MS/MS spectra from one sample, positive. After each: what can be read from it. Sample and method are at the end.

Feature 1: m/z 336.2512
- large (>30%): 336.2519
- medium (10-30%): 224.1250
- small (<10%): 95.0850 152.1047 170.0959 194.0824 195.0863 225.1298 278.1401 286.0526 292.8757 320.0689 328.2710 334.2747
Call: Tentative composition C20H34NO3+. RT = 578 s

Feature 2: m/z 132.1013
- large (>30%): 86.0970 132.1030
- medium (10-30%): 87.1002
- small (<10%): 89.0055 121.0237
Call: [M+H]+ of C6H13NO2; probably Leucine, CC(C)CC(N)C(=O)O or a near isomer. Class: Carboxylic acids and derivatives. Estimated probability 0.71. RT = 560 s.
Annotated peaks: 86.0970 = C5H12N+ (CH2O2 lost) | 132.1030 = C6H14NO2+ (precursor)
Ranked candidates for C6H13NO2 [M+H]+: Leucine, CC(C)CC(N)C(=O)O (0.71) | Isoleucine, CCC(C)C(N)C(=O)O (0.05) | not listed (0.24)

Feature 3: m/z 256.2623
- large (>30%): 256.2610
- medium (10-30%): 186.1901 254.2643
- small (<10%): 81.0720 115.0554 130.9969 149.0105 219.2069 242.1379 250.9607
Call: Tentative composition C16H34NO+. This scan alone may not settle the call. RT = 566 s

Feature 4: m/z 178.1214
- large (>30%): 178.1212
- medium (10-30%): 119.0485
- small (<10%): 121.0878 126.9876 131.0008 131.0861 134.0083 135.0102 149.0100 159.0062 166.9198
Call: Ion formula C11H16NO+; adduct and structure open. This scan alone may not settle the call. RT = 571 s

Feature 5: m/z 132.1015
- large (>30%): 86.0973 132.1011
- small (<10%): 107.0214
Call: C6H14NO2+; most likely C6H13NO2 as [M+H]+. No structure assigned. Class: Carboxylic acids and derivatives. This scan alone may not settle the call. Estimated probability 0.85. RT = 594 s.
Annotated peaks: 86.0973 = C5H12N+ (CH2O2 lost) | 132.1011 = C6H14NO2+ (precursor)
Ranked candidates for C6H13NO2 [M+H]+: Isoleucine, CCC(C)C(N)C(=O)O (0.27) | Leucine, CC(C)CC(N)C(=O)O (0.04) | not listed (0.69)

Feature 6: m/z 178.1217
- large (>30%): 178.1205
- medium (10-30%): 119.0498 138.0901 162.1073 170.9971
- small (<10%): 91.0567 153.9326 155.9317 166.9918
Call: Ion formula C11H16NO+; adduct and structure open. This scan alone may not settle the call. RT = 635 s

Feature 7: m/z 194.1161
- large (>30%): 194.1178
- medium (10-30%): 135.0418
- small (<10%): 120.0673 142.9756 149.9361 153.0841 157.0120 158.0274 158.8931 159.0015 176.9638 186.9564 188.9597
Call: Ion formula C11H16NO2+; adduct and structure open. This scan alone may not settle the call. RT = 565 s

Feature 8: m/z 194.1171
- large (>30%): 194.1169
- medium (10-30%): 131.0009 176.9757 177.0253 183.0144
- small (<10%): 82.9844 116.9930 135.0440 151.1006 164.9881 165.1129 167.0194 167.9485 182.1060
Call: Tentative composition C11H16NO2+. This scan alone may not settle the call. RT = 500 s

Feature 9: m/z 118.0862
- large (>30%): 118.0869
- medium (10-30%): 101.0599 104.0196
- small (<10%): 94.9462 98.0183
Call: Ion formula C5H12NO2+; adduct and structure open. RT = 519 s

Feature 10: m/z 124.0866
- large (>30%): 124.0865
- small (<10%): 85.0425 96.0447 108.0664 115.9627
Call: Tentative composition C6H10N3+. This scan alone may not settle the call. RT = 638 s

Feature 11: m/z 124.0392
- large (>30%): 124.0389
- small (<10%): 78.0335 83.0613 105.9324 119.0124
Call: [M+H]+ of C6H5NO2; best candidate, uncertain: Picolinic acid, O=C(O)c1ccccn1. RT = 507 s

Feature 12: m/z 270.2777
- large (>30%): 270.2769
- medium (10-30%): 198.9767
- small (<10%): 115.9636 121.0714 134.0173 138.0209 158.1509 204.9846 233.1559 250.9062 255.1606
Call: Tentative composition C17H36NO+. This scan alone may not settle the call. RT = 623 s

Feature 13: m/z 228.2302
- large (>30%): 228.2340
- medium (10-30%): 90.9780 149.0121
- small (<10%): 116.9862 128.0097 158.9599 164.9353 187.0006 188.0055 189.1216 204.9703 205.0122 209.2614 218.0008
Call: Tentative composition C14H30NO+. This scan alone may not settle the call. RT = 587 s

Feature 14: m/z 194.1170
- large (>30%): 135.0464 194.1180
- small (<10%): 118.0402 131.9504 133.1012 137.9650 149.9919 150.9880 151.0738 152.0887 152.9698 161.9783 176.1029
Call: Ion formula C11H16NO2+; adduct and structure open. This scan alone may not settle the call. RT = 632 s

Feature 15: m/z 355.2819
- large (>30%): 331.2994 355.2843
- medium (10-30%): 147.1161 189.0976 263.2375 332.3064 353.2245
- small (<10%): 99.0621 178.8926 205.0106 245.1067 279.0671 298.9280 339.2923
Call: Ion formula C21H39O4+; adduct and structure open. This scan alone may not settle the call. RT = 556 s

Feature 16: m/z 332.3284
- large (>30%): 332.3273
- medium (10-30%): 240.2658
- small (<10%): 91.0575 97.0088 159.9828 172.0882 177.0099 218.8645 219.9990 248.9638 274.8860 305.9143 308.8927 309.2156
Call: [M]+ of C23H42N; a weak lead is Benzyl-dimethyl-tetradecylammonium, CCCCCCCCCCCCCC[N+](C)(C)Cc1ccccc1 or something close to it. RT = 504 s

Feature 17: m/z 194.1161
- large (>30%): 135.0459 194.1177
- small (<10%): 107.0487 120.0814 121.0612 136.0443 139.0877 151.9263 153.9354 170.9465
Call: Ion formula C11H16NO2+; adduct and structure open. This scan alone may not settle the call. RT = 598 s

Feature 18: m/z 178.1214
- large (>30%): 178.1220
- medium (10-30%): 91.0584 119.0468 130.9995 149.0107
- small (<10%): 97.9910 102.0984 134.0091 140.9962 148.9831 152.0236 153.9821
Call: Ion formula C11H16NO+; adduct and structure open. This scan alone may not settle the call. RT = 504 s

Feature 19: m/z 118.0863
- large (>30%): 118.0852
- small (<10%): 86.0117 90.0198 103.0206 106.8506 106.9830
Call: Tentative composition C5H12NO2+. RT = 585 s

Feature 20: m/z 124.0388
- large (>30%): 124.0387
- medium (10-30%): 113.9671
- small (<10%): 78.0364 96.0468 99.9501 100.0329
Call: Tentative composition C6H6NO2+. This scan alone may not settle the call. RT = 536 s

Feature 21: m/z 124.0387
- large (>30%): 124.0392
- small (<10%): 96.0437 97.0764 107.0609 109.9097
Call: Tentative composition C6H6NO2+. This scan alone may not settle the call. RT = 569 s

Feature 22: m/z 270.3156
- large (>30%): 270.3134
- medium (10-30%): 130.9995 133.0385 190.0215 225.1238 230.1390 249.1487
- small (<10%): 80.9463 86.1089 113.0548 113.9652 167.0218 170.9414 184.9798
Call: Tentative composition C18H40N+. This scan alone may not settle the call. RT = 524 s

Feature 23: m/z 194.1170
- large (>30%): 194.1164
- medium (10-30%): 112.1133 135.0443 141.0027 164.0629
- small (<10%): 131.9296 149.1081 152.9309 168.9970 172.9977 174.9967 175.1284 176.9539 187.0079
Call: Ion formula C11H16NO2+; adduct and structure open. This scan alone may not settle the call. RT = 536 s

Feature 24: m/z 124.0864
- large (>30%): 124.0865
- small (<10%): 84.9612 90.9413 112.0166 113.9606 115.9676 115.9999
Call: Tentative composition C6H10N3+. This scan alone may not settle the call. RT = 604 s

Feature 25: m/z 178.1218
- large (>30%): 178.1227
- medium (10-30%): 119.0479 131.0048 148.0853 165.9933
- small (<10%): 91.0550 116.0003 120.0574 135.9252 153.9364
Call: Ion formula C11H16NO+; adduct and structure open. This scan alone may not settle the call. RT = 602 s

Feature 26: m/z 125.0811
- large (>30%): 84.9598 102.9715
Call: Tentative composition C5H9N4+. This scan alone may not settle the call. RT = 585 s

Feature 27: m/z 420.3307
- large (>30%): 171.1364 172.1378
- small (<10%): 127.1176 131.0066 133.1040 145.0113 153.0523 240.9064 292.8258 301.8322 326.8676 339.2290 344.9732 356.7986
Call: [M+NH4]+ of C22H42O6; best candidate, uncertain: Triethylene glycol bis(2-ethylhexanoate), CCCCC(CC)C(=O)OCCOCCOCCOC(=O)C(CC)CCCC. This scan alone may not settle the call. Estimated probability 0.55. RT = 605 s.
Annotated peaks: 171.1364 = C10H19O2+
Ranked candidates for C22H42O6 [M+NH4]+: Triethylene glycol bis(2-ethylhexanoate), CCCCC(CC)C(=O)OCCOCCOCCOC(=O)C(CC)CCCC (0.55) | not listed (0.45)

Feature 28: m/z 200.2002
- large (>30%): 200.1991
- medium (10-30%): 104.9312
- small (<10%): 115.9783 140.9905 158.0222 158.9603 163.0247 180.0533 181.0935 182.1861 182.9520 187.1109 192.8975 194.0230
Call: Tentative composition C12H26NO+. This scan alone may not settle the call. RT = 522 s

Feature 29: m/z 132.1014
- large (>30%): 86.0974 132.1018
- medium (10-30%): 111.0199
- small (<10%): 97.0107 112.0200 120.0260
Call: [M+H]+ of C6H13NO2; a weak lead is Leucine, CC(C)CC(N)C(=O)O or something close to it. Class: Carboxylic acids and derivatives. This scan alone may not settle the call. Estimated probability 0.58. RT = 646 s.
Annotated peaks: 86.0974 = C5H12N+ (CH2O2 lost) | 132.1018 = C6H14NO2+ (precursor)
Ranked candidates for C6H13NO2 [M+H]+: Leucine, CC(C)CC(N)C(=O)O (0.58) | Isoleucine, CCC(C)C(N)C(=O)O (0.08) | not listed (0.34)

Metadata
Instrument: maXis
Run details: run type: blank; method: reverse phase C18, ESI positive, maXis Impact HD
Data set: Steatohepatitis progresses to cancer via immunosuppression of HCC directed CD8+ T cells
